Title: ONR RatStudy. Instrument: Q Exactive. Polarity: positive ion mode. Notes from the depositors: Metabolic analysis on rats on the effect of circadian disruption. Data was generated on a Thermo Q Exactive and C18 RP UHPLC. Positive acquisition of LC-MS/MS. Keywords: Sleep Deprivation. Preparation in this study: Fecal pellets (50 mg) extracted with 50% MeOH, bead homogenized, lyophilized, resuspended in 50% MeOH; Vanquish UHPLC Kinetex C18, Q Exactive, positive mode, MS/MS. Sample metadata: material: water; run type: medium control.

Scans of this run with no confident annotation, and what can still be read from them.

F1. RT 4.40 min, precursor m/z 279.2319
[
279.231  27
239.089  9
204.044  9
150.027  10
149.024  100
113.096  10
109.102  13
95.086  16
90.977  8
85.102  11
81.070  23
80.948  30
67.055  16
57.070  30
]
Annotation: The ion is C18H31O2+.

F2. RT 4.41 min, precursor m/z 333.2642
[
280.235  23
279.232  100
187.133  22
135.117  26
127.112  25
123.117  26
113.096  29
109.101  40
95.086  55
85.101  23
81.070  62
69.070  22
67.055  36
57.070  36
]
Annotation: Mass differences fit 3 H2O to 279.232. Main product ions: 279.232 C18H31O2+, 95.086 C7H11+, 81.070 C6H9+. C18H37O5+; most likely C18H36O5 as [M+H]+. No structure assigned. Likely class: Fatty Acyls.
Candidates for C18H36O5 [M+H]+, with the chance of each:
  9,11,12-trihydroxyoctadecanoic acid, CCCCCCC(O)C(O)CC(O)CCCCCCCC(=O)O (9%)
  10,11,12-trihydroxyoctadecanoic acid, CCCCCCC(O)C(O)C(O)CCCCCCCCC(=O)O (6%)
  9,10,12-trihydroxyoctadecanoic acid, CCCCCCC(O)CC(O)C(O)CCCCCCCC(=O)O (5%)
  something else (80%)

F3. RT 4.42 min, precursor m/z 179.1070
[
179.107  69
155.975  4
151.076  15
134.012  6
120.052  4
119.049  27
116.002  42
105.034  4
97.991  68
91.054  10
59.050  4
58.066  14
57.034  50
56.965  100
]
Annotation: Mass differences fit C2H4 to 151.076. The ion is C11H15O2+. This scan alone may not settle the call.

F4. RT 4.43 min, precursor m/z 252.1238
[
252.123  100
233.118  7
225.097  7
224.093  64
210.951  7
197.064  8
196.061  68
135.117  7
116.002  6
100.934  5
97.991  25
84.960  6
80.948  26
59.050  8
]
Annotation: Mass differences fit C2H4 to 224.093, C4H8 to 196.061. [M+H]+ of C13H17NO4, probably CCOC(=O)c1cc(C(=O)OCC)c(C)nc1C.
Candidates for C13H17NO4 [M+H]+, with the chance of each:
  CCOC(=O)c1cc(C(=O)OCC)c(C)nc1C (71%)
  something else (29%)

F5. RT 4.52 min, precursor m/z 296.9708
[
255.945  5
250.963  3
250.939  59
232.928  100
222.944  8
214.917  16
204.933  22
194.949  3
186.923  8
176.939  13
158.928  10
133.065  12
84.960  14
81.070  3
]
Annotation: Likely inorganic or metal-containing ion.

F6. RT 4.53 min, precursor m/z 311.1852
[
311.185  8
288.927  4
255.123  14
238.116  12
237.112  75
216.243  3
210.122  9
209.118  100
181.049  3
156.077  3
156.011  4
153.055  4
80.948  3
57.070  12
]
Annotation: Mass differences fit C4H8 to 255.123. C17H27O5+; most likely C17H26O5 as [M+H]+. No structure assigned.

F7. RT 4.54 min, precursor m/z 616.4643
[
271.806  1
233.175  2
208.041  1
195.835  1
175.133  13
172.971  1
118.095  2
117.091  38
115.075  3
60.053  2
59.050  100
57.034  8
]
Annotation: Assigned ions: 175.133 C9H19O3+, 117.091 C6H13O2+, 59.050 C3H7O+, 57.034 C3H5O+. [M+NH4]+ of C30H62O11, probably PPG (10), CC(O)COC(C)COC(C)COC(C)COC(C)COC(C)COC(C)COC(C)COC(C)COC(C)CO. Likely class: Organooxygen compounds.
Candidates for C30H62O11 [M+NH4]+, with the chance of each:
  PPG (10), CC(O)COC(C)COC(C)COC(C)COC(C)COC(C)COC(C)COC(C)COC(C)COC(C)CO (81%)
  CC(O)COC(C)COC(C)COC(C)COC(C)COCC(C)OCC(C)OCC(C)OCC(C)OCC(C)O (6%)
  something else (13%)

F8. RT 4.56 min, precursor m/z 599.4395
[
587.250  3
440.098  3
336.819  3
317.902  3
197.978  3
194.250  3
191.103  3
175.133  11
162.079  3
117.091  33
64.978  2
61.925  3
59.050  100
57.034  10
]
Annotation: Fragment formulas: 175.133 C9H19O3+, 117.091 C6H13O2+, 59.050 C3H7O+, 57.034 C3H5O+. Likely PPG (10), CC(O)COC(C)COC(C)COC(C)COC(C)COC(C)COC(C)COC(C)COC(C)COC(C)CO or a close isomer (C30H62O11, [M+H]+). Likely class: Organooxygen compounds.
Candidates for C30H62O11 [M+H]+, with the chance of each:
  PPG (10), CC(O)COC(C)COC(C)COC(C)COC(C)COC(C)COC(C)COC(C)COC(C)COC(C)CO (44%)
  CC(O)COC(C)COC(C)COC(C)COC(C)COCC(C)OCC(C)OCC(C)OCC(C)OCC(C)O (11%)
  something else (45%)

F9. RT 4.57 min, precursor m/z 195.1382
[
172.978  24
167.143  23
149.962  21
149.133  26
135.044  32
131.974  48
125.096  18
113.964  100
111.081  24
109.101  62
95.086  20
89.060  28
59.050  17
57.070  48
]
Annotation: Mass differences fit CO to 167.143, CH2O2 to 149.133. C12H19O2+; most likely C12H18O2 as [M+H]+. No structure assigned.

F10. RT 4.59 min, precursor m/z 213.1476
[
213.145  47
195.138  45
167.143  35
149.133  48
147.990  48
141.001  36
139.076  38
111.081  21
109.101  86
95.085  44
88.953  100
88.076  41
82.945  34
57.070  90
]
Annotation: Mass differences fit H2O to 195.138, CH2O2 to 167.143, CH2O2 + H2O to 149.133. Peaks explained: 109.101 C8H13+, 57.070 C4H9+. C12H21O3+; most likely C12H20O3 as [M+H]+. No structure assigned.

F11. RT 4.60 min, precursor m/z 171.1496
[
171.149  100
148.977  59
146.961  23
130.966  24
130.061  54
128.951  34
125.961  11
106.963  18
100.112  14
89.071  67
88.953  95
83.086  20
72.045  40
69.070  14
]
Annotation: The ion is C9H19N2O+. This scan alone may not settle the call. Some main peaks are unassigned, so the spectrum may be mixed.

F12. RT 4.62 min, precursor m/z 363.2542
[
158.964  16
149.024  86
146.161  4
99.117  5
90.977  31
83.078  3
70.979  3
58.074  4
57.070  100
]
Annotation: Main product ions: 149.024 C8H5O3+, 57.070 C4H9+. Tentatively Diheptyl phthalate, CCCCCCCOC(=O)c1ccccc1C(=O)OCCCCCCC or a related isomer (C22H34O4, [M+H]+). Likely class: Benzene and substituted derivatives.
Candidates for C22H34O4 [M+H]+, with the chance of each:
  Diisoheptyl phthalate, CC(C)CCCCOC(=O)c1ccccc1C(=O)OCCCCC(C)C (30%)
  Diheptyl phthalate, CCCCCCCOC(=O)c1ccccc1C(=O)OCCCCCCC (13%)
  bis(4,4-dimethylpentyl) benzene-1,2-dicarboxylate, CC(C)(C)CCCOC(=O)c1ccccc1C(=O)OCCCC(C)(C)C (8%)
  bis(2-ethylpentyl) benzene-1,2-dicarboxylate, CCCC(CC)COC(=O)c1ccccc1C(=O)OCC(CC)CCC (5%)
  bis(4-methylhexyl) benzene-1,2-dicarboxylate, CCC(C)CCCOC(=O)c1ccccc1C(=O)OCCCC(C)CC (5%)
  something else (39%)

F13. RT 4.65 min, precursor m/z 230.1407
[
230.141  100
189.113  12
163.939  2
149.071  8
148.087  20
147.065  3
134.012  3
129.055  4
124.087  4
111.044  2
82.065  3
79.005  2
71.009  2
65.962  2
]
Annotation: Tentative composition C12H16N5+.

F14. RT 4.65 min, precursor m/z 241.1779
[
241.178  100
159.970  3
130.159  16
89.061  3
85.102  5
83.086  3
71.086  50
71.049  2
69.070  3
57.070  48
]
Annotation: Low-mass fragments fit 130.159 C8H20N+, 71.086 C5H11+, 57.070 C4H9+.

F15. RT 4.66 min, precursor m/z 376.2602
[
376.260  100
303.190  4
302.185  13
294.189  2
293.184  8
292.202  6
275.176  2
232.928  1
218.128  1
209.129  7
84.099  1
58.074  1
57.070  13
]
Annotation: [M+H]+ of C21H33N3O3, probably CC(C)(C)C(=O)Nc1cc(NC(=O)C(C)(C)C)cc(NC(=O)C(C)(C)C)c1. Likely class: Benzene and substituted derivatives.
Candidates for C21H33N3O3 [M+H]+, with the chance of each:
  CC(C)(C)C(=O)Nc1cc(NC(=O)C(C)(C)C)cc(NC(=O)C(C)(C)C)c1 (75%)
  something else (25%)

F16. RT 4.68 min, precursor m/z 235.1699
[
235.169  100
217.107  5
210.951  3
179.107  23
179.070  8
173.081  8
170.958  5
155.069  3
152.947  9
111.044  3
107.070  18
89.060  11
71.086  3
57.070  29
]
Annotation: Mass differences fit C4H8 to 179.107. Tentatively 3,5-Ditert-butyl-4-hydroxybenzaldehyde, CC(C)(C)c1cc(C=O)cc(C(C)(C)C)c1O or a related isomer (C15H22O2, [M+H]+).
Candidates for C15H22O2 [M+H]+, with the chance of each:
  3,5-Ditert-butyl-4-hydroxybenzaldehyde, CC(C)(C)c1cc(C=O)cc(C(C)(C)C)c1O (39%)
  3,5-Di-tert-butylsalicylaldehyde, CC(C)(C)c1cc(C=O)c(O)c(C(C)(C)C)c1 (18%)
  something else (43%)

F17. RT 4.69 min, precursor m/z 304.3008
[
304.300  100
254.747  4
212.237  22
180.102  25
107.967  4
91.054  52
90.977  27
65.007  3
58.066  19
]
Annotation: Tentatively Benzododecinium, CCCCCCCCCCCC[N+](C)(C)Cc1ccccc1 or a related isomer (C21H38N, [M]+). Likely class: Benzene and substituted derivatives.
Candidates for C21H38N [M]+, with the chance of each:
  Benzododecinium, CCCCCCCCCCCC[N+](C)(C)Cc1ccccc1 (64%)
  something else (36%)

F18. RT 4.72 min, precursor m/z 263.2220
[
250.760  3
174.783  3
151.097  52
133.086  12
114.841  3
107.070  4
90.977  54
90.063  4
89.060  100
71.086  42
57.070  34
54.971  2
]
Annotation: Tentatively 2-[2-(2-octoxyethoxy)ethoxy]ethanol, CCCCCCCCOCCOCCOCCO (C14H30O4, [M+H]+). Likely class: Organooxygen compounds.
Candidates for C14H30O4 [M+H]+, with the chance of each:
  2-[2-(2-octoxyethoxy)ethoxy]ethanol, CCCCCCCCOCCOCCOCCO (68%)
  2-[2-[2-(2-ethylhexoxy)ethoxy]ethoxy]ethanol, CCCCC(CC)COCCOCCOCCO (4%)
  something else (28%)

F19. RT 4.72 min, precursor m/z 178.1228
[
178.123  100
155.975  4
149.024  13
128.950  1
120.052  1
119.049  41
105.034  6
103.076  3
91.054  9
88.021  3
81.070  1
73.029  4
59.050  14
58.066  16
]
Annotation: Mass differences fit C3H9N to 119.049. Tentatively trimethyl(phenacyl)azanium, C[N+](C)(C)CC(=O)c1ccccc1 (C11H16NO, [M]+).
Candidates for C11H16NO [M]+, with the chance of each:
  trimethyl(phenacyl)azanium, C[N+](C)(C)CC(=O)c1ccccc1 (60%)
  something else (40%)

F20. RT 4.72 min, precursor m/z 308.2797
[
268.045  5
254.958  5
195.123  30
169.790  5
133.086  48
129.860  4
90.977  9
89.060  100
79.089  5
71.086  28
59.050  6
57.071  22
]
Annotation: Tentative composition C16H38NO4+. The call may need more than this one scan.
Candidates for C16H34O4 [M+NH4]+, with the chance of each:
  2-[2-(2-decoxyethoxy)ethoxy]ethanol, CCCCCCCCCCOCCOCCOCCO (17%)
  something else (83%)

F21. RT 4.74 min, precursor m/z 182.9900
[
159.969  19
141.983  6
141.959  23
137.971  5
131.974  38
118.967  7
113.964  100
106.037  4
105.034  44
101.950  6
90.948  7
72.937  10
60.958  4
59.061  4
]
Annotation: Likely inorganic or metal-containing ion.

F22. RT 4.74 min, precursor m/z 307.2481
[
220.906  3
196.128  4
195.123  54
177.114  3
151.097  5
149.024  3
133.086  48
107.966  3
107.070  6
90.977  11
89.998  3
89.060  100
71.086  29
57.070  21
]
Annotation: Main product ions: 195.123 C8H19O5+, 89.060 C4H9O2+. [M+H]+ of C16H34O5, probably CCCCCCCCOCCOCCOCCOCCO. Likely class: Organooxygen compounds.
Candidates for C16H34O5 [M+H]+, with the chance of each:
  CCCCCCCCOCCOCCOCCOCCO (82%)
  something else (18%)

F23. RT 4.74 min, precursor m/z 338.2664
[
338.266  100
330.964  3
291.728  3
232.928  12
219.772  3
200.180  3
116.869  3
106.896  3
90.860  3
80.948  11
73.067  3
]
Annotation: Tentative composition C18H37NNaO3+. This ion alone may not settle the call.

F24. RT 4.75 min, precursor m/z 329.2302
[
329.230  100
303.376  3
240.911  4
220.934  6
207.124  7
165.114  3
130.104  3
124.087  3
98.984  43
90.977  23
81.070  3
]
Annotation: The ion is C16H34NaO5+. This ion alone may not settle the call.

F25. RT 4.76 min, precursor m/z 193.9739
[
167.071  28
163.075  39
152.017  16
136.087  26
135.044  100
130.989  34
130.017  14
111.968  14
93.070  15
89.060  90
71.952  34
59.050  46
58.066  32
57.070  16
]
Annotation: No confident match or formula.

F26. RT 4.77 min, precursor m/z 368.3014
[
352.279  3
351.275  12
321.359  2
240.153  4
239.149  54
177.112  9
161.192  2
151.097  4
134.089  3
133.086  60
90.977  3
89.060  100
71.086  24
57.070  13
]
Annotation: Mass differences fit NH3 to 351.275. [M+NH4]+ of C18H38O6, probably 3,6,9,12,15-Pentaoxatricosan-1-ol, CCCCCCCCOCCOCCOCCOCCOCCO. Likely class: Organooxygen compounds.
Candidates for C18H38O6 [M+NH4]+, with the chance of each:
  3,6,9,12,15-Pentaoxatricosan-1-ol, CCCCCCCCOCCOCCOCCOCCOCCO (71%)
  something else (29%)

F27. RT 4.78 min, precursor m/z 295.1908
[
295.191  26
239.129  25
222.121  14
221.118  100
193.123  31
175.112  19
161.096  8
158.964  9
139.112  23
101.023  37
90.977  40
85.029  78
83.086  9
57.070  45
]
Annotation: Mass differences fit C4H8 to 239.129. C17H27O4+; most likely C17H26O4 as [M+H]+. No structure assigned.

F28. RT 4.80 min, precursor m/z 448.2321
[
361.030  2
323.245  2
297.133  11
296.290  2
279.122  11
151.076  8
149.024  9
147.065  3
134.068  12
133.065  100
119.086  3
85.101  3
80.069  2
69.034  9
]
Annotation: C24H34NO7+; most likely C24H30O7 as [M+NH4]+. No structure assigned.

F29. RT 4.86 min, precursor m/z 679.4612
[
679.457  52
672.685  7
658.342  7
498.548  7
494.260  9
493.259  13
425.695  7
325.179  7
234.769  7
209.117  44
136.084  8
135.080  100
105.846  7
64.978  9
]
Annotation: [M+Na]+ of C33H68O12, probably PPG (11), CC(O)COC(C)COC(C)COC(C)COC(C)COC(C)COC(C)COC(C)COC(C)COC(C)COC(C)CO. Likely class: Organooxygen compounds. This ion alone may not settle the call.
